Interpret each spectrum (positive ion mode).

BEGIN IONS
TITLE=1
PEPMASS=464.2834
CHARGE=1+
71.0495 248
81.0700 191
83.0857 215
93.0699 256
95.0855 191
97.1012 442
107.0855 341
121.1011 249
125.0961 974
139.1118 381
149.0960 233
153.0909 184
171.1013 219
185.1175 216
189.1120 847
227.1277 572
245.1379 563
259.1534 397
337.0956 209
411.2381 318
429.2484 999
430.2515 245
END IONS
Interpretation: Tentative composition C22H42NO9+. It comes off at 3.0 min.

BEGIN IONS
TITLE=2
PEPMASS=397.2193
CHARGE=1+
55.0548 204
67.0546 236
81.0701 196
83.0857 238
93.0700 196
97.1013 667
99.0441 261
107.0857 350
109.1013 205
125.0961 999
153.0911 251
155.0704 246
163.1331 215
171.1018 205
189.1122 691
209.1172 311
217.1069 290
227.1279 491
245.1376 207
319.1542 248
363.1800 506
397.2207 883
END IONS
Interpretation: Tentative composition C16H33N2O9+. Possibly formed in the source. Estimated probability 0.70. It comes off at 3.1 min.

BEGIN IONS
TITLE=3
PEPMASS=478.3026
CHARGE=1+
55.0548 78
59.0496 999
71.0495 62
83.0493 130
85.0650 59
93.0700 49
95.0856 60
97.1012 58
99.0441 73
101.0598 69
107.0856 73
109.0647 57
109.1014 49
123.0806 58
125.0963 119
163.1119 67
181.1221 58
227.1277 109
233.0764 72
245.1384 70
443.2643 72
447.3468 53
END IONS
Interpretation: Likely formula C23H40O9 ([M+NH4]+, ion C23H44NO9+). Estimated probability 0.87. It comes off at 3.1 min.

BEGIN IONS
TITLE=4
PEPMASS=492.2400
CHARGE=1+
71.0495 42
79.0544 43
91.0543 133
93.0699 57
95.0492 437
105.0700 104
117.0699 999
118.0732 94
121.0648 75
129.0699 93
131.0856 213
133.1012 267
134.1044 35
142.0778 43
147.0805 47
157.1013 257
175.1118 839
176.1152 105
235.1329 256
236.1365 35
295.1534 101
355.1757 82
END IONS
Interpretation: Fragments with one fitting formula: 133.1012 C10H13+, 117.0699 C9H9+, 95.0492 C6H7O+. It comes off at 3.1 min.

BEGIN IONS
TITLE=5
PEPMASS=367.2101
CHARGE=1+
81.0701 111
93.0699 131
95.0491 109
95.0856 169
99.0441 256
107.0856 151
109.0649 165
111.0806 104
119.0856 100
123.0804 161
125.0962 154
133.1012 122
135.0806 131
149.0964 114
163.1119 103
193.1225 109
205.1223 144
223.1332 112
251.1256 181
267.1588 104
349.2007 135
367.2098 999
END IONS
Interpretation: Losses from the precursor: H2O to 349.2007. Tentative composition C18H32NaO6+. Estimated probability 0.63. It comes off at 3.1 min.

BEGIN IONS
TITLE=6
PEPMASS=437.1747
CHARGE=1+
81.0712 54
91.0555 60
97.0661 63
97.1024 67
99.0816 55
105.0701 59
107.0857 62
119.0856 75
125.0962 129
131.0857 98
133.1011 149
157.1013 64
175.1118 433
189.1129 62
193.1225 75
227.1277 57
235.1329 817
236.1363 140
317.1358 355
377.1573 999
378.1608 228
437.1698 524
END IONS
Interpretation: Fragments with one fitting formula: 133.1011 C10H13+, 131.0857 C10H11+, 125.0962 C8H13O+. Tentative formulas, best first: C17H29N2O11+ (score 0.11, explains 81%). It comes off at 3.1 min.

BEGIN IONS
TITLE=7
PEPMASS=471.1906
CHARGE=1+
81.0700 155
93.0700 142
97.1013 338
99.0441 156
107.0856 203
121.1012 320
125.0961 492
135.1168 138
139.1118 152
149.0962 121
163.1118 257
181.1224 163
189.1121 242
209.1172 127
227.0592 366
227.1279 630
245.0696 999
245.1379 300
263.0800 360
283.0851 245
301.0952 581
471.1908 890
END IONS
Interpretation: Fragments with one fitting formula: 125.0961 C8H13O+, 121.1012 C9H13+, 97.1013 C7H13+. Tentative formulas, best first: C28H27N2O5+ (score 0.15, explains 100%). It comes off at 3.1 min.

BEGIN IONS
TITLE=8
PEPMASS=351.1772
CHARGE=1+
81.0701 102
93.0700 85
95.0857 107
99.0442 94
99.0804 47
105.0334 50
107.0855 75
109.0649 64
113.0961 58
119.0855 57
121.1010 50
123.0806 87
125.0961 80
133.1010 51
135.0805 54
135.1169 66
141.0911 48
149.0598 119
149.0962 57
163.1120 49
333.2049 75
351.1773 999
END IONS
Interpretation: Tentative composition C17H28NaO6+. Another ion of the same compound would help confirm this. Estimated probability 0.80. It comes off at 3.1 min.

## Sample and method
Organism: Homo sapiens
Mass spectrometer: Q Exactive
Extract: ethanol-water (9:1)
Method: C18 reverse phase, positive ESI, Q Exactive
Material: arm skin swab
Time: day 1
